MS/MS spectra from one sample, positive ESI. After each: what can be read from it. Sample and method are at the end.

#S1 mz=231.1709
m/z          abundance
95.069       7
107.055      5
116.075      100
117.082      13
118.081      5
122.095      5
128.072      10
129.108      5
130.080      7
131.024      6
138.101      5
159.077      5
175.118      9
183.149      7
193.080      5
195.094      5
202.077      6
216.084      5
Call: Tentative composition C11H23N2O3+. Much of the strong signal is not assigned to this ion. Observed at 1.1 min.

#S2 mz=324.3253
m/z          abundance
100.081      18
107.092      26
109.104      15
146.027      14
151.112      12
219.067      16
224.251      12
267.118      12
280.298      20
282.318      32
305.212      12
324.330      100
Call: Tentative composition C21H42NO+. Observed at 8.9 min.

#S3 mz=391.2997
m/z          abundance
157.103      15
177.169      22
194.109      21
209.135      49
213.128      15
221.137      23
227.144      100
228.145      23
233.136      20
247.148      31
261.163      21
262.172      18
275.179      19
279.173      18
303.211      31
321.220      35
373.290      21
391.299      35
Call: Tentative composition C28H39O+. Observed at 6.7 min.

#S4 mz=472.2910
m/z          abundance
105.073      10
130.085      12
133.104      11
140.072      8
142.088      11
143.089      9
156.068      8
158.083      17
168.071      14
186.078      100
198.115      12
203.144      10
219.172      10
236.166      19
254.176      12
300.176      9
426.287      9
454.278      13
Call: Tentative composition C24H42NO8+. Estimated probability 0.68. Observed at 4.7 min.
Fragment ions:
- 140.072: C7H10NO2+
- 186.078: C8H12NO4+
- 198.115: C10H16NO3+
- 203.144: C14H19O+
- 236.166: C14H22NO2+
- 254.176: C14H24NO3+
- 426.287: C23H40NO6+ (CH2O2 lost)

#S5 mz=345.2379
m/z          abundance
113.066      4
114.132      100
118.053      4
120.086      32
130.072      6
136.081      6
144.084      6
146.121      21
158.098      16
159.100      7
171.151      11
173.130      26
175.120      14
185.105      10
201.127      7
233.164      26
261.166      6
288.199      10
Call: Low-mass fragments fit 171.151 C9H19N2O+, 158.098 C11H12N+. Observed at 3.4 min.

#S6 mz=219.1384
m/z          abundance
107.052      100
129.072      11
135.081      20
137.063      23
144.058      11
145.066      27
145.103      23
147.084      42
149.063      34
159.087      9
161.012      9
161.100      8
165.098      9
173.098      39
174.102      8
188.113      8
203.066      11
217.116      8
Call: Tentative composition C14H19O2+. Much of the strong signal is not assigned to this ion. Observed at 5.0 min.

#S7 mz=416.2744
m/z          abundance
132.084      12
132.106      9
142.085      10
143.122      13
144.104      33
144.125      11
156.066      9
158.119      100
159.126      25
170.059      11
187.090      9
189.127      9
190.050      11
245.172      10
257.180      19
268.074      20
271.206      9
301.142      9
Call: No confident match or formula. Observed at 3.5 min.

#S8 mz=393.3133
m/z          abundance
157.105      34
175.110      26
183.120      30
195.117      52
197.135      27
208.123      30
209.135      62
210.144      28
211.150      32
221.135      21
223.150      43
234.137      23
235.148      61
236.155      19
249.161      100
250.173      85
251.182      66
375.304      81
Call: Tentative composition C28H41O+. Estimated probability 0.86. Observed at 7.5 min.
Fragment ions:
- 195.117: C15H15+
- 197.135: C15H17+
- 209.135: C16H17+
- 211.150: C16H19+
- 221.135: C17H17+
- 223.150: C17H19+
- 235.148: C18H19+
- 236.155: C18H20+•
- 250.173: C19H22+•
- 251.182: C19H23+
- 375.304: C28H39+ (H2O lost)

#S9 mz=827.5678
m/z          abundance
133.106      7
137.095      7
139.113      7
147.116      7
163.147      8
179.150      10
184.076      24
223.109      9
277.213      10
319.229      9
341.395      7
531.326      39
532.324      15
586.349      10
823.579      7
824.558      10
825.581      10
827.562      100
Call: Low-mass fragments fit 139.113 C9H15O+. Observed at 8.7 min.

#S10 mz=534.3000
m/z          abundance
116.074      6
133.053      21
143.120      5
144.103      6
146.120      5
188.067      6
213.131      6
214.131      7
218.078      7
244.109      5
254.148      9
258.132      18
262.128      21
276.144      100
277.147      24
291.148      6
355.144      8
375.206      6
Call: Low-mass fragments fit 146.120 C7H16NO2+, 143.120 C7H15N2O+. Observed at 3.4 min.

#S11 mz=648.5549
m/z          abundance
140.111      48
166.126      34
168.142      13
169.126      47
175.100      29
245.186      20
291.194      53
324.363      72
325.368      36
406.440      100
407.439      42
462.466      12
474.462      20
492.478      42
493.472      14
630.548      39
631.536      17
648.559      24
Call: The ion is C40H74NO5+. This scan alone may not settle the call. Observed at 10.1 min.

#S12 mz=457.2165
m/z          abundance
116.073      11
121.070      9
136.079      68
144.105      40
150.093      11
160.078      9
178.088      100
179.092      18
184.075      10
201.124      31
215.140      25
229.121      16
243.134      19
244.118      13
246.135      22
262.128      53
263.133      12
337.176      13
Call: Low-mass fragments fit 150.093 C9H12NO+. Observed at 3.0 min.

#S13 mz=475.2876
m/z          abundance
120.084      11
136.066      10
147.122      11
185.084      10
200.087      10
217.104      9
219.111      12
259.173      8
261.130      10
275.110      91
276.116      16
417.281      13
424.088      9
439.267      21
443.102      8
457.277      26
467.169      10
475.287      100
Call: Losses from the precursor: 2 H2O to 439.267. Observed at 4.0 min.

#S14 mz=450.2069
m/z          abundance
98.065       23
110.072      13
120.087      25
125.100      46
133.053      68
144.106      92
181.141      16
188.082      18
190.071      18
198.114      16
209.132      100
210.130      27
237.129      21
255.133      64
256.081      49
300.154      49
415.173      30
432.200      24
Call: Losses from the precursor: H2O to 432.200, H2O + NH3 to 415.173. Observed at 2.2 min.

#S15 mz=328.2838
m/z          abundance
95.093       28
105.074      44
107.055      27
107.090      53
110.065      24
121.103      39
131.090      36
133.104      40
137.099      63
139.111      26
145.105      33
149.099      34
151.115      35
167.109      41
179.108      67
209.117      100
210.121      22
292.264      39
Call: Tentative composition C19H38NO3+. Much of the strong signal is not assigned to this ion. Observed at 4.9 min.

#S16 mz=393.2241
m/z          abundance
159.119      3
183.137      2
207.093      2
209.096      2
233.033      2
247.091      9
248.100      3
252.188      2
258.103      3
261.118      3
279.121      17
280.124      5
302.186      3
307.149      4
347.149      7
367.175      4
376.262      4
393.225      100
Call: Tentative composition C20H34NaO6+. Observed at 5.6 min.

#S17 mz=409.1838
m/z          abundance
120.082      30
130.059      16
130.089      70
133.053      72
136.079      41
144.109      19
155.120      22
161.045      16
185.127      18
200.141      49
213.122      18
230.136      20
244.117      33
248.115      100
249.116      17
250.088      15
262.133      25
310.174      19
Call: Low-mass fragments fit 120.082 C8H10N+. Observed at 2.2 min.

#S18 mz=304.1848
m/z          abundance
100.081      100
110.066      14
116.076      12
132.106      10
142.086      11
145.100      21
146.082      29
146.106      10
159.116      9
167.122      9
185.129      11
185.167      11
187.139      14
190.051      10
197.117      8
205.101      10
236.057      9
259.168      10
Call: Unassigned. Observed at 1.0 min.

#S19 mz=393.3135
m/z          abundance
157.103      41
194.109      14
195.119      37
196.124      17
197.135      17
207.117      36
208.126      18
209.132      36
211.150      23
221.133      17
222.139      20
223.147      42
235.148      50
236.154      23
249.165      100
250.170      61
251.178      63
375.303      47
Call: Tentative composition C28H41O+. Estimated probability 0.86. Observed at 6.6 min.
Fragment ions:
- 157.103: C12H13+
- 194.109: C15H14+•
- 195.119: C15H15+
- 207.117: C16H15+
- 208.126: C16H16+•
- 209.132: C16H17+
- 211.150: C16H19+
- 221.133: C17H17+
- 235.148: C18H19+
- 249.165: C19H21+

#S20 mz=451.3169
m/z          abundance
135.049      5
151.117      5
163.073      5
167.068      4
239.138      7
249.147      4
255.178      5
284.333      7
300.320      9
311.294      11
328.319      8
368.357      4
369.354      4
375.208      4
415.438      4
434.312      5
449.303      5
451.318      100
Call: The ion is C28H44NaO3+. Another ion of the same compound would help confirm this. Observed at 7.8 min.

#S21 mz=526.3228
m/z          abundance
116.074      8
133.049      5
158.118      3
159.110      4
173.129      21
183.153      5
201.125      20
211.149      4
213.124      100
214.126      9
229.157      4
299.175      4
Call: C25H44N5O7+; most likely C25H43N5O7 as [M+H]+. No structure assigned. Class: Polypeptides. Estimated probability 0.81. Observed at 3.1 min.
Chance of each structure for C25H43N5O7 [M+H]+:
- 10% CCC(C)C(NC(=O)C(CO)NC(=O)C(N)CC(C)C)C(=O)N1CCCC1C(=O)N1CCCC1C(=O)O
- 90% something else
Fragment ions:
- 133.049: C5H9O4+
- 173.129: C8H17N2O2+
- 201.125: C9H17N2O3+
- 213.124: C10H17N2O3+

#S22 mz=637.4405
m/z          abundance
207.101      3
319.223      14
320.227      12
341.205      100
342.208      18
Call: Candidate ion formulas, none certain: C35H61N2O8+ (93% of fragment height). Observed at 6.5 min.

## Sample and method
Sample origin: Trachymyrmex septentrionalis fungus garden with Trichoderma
Instrument: impact
Study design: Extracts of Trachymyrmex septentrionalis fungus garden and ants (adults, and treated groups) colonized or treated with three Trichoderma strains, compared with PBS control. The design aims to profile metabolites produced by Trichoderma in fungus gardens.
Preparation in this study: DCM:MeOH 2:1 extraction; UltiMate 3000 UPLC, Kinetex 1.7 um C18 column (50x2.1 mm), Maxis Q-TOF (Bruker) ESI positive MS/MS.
Material: fungus garden
Treatment: Trichoderma sp. JKS1884
Extract: dichloromethane-methanol 2:1
Data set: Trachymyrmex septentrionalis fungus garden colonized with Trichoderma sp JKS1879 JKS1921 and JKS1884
